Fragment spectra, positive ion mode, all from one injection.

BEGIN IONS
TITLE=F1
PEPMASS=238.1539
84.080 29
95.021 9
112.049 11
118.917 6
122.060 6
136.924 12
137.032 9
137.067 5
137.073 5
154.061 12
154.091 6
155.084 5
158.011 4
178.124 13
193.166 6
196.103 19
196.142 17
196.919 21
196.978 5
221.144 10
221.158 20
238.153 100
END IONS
By mass alone: 122.060 C7H8NO+, 84.080 C5H10N+. Commonly read as 84.080 (lysine or pipecolate immonium), though other structures fit. RT 8 s.

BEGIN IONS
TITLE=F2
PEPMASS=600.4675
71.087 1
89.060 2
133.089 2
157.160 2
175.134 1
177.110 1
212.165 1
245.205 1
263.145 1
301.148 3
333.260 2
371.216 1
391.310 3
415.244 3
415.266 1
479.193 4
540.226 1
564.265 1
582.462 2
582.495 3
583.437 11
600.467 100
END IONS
Tentative composition C30H66NO10+. RT 71 s.

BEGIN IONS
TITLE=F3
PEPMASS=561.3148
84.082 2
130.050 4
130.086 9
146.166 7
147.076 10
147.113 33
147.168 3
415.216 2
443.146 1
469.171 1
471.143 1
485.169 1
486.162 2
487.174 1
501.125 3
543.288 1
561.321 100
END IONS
By mass alone: 147.113 C6H15N2O2+, 147.076 C5H11N2O3+, 146.166 C7H20N3+, 130.086 C6H12NO2+, 130.050 C5H8NO3+, 84.082 C5H10N+. RT 44 s.

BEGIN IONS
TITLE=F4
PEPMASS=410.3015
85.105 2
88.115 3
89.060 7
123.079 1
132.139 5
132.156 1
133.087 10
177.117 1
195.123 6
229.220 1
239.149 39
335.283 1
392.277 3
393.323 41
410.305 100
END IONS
By mass alone: 133.087 C6H13O3+, 132.139 C7H18NO+, 89.060 C4H9O2+. Commonly read as 133.087 (polyethylene glycol unit), 89.060 (polyethylene glycol unit), though other structures fit. RT 81 s.

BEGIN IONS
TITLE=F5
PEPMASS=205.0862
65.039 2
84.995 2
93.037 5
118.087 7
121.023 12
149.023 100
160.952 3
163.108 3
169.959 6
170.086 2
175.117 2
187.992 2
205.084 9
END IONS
[M+H-H2O]+ of C12H14O4, probably Monobutyl phthalate, CCCCOC(=O)c1ccccc1C(=O)O. This scan alone may not settle the call. RT 5 s.
Ranked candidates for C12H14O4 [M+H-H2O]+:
Monobutyl phthalate, CCCCOC(=O)c1ccccc1C(=O)O, p=0.72
none of these, p=0.28
Peak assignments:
m/z 149.023 C8H5O3+ (piece *C(=O)c1ccccc1C(=O)O)
m/z 205.084 precursor

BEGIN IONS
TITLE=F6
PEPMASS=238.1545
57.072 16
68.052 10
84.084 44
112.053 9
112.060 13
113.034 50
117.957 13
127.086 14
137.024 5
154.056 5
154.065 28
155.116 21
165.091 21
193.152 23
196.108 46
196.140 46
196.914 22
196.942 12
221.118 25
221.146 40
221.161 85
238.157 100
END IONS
Neutral losses: C3H6 to 196.108. By mass alone: 113.034 C4H5N2O2+. RT 96 s.

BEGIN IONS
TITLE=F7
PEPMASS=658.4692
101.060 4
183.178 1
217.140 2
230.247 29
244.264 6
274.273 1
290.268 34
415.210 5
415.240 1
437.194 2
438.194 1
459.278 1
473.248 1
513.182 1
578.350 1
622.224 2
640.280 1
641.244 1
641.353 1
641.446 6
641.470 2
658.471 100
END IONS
Neutral losses: NH3 to 641.446. By mass alone: 101.060 C5H9O2+. Candidate ion formulas, none certain: C32H68NO12+ 0.13. RT 49 s.

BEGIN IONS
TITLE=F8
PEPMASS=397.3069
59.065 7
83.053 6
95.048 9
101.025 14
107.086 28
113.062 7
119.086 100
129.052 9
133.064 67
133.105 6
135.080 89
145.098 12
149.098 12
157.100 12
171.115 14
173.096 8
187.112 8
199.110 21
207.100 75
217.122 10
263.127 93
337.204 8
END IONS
By mass alone: 119.086 C9H11+, 107.086 C8H11+. RT 81 s.

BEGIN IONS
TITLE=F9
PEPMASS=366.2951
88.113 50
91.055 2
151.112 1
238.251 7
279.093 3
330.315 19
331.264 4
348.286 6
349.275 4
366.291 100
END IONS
Neutral losses: H2O to 348.286. By mass alone: 88.113 C5H14N+. RT 60 s.

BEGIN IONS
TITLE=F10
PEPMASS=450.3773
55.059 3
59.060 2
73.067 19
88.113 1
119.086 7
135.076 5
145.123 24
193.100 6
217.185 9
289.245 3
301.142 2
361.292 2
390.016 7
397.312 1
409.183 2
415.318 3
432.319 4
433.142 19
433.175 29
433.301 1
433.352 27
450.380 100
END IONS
Tentative composition C24H52NO6+. RT 81 s.

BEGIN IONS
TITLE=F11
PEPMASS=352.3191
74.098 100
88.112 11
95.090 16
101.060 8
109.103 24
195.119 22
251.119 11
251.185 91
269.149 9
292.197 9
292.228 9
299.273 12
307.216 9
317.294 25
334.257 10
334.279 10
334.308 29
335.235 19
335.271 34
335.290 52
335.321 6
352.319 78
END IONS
Tentative composition C22H42NO2+. This scan alone may not settle the call. RT 89 s.

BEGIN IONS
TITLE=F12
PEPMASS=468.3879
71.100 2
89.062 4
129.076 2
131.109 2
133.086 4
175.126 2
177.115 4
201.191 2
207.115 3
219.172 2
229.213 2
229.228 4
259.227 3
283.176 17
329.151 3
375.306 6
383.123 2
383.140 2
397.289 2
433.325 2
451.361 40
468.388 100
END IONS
Likely formula C24H50O7 ([M+NH4]+, ion C24H54NO7+). This scan alone may not settle the call. RT 92 s.
Ranked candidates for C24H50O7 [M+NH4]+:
Hexaethylene glycol monododecyl ether, CCCCCCCCCCCCOCCOCCOCCOCCOCCOCCO, p=0.41
CCCCCCCCCCC(C)OCCOCCOCCOCCOCCOCCO (in silico), p=0.04
CCCCCCCC(CCCC)OCCOCCOCCOCCOCCOCCO, p=0.03
none of these, p=0.52
Peak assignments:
m/z 283.176 C12H27O7+
m/z 451.361 C24H51O7+ loss of NH3
m/z 468.388 precursor

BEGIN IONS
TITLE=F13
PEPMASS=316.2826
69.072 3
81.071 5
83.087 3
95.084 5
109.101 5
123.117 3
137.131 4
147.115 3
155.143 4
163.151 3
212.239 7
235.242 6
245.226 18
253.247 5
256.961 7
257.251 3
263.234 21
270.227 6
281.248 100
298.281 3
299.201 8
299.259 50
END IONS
Candidate ion formulas, none certain: C18H38NO3+ 0.74. If C18H38NO3+: fragment formulas: 299.259 C18H35O3+, 281.248 C18H33O2+, 245.226 C18H29+, 235.242 C17H31+, 155.143 C10H19O+, 109.101 C8H13+. RT 70 s.

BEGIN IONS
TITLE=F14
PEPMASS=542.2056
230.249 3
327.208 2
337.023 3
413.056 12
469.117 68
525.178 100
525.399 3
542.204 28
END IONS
Neutral losses: NH3 to 525.178. RT 57 s.

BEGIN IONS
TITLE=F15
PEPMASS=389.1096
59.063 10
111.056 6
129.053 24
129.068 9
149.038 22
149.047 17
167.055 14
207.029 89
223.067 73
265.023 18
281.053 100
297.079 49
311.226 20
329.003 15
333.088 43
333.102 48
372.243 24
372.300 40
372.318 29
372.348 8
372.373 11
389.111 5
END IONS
Reads as siloxane background ion. RT 84 s.

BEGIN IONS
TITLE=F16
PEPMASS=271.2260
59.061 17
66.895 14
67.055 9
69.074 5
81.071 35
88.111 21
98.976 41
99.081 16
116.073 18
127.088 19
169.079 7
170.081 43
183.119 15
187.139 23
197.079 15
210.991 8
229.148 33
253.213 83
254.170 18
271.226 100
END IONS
Tentative composition C16H31O3+. Another ion of the same compound would help confirm this. RT 96 s.

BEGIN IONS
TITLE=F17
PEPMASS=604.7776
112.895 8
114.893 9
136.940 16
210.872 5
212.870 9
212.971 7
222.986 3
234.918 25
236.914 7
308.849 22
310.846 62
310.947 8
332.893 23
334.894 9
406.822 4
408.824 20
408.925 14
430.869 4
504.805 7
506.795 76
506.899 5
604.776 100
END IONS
Reads as inorganic or metal-containing ion. RT 26 s.

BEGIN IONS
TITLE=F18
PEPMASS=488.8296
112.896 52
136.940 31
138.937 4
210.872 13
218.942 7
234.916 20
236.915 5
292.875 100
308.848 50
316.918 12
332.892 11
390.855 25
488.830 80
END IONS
Reads as inorganic or metal-containing ion. RT 25 s.

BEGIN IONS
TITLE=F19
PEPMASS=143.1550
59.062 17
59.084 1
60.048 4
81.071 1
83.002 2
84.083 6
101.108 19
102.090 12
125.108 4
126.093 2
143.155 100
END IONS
Neutral losses: C3H6 to 101.108, C3H9N to 84.083. RT 5 s.

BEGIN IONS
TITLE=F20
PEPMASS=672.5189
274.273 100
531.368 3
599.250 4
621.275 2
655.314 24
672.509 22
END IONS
Candidate ion formulas, none certain: C41H70NO6+ 0.33. RT 70 s.

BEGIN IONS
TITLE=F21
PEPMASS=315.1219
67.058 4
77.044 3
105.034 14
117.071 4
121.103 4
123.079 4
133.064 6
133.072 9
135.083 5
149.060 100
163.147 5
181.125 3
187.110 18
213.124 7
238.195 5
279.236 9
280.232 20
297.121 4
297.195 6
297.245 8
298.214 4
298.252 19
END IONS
[M+H]+ of C18H18O5; best candidate, uncertain: Diethylene glycol dibenzoate, O=C(OCCOCCOC(=O)c1ccccc1)c1ccccc1. RT 40 s.
Ranked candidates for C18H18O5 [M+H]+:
Diethylene glycol dibenzoate, O=C(OCCOCCOC(=O)c1ccccc1)c1ccccc1, p=0.53
none of these, p=0.47
Peak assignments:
m/z 105.034 C7H5O+
m/z 149.060 C9H9O2+

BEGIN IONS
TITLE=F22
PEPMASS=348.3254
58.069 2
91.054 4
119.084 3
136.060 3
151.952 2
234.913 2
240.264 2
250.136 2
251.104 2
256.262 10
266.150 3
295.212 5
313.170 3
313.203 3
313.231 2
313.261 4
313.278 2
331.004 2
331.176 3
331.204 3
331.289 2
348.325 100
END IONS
By mass alone: 91.054 C7H7+. Commonly read as 91.054 (benzyl or tropylium), though other structures fit. RT 30 s.

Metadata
This injection: run type: pooled QC; method: positive mode QTOF
Study: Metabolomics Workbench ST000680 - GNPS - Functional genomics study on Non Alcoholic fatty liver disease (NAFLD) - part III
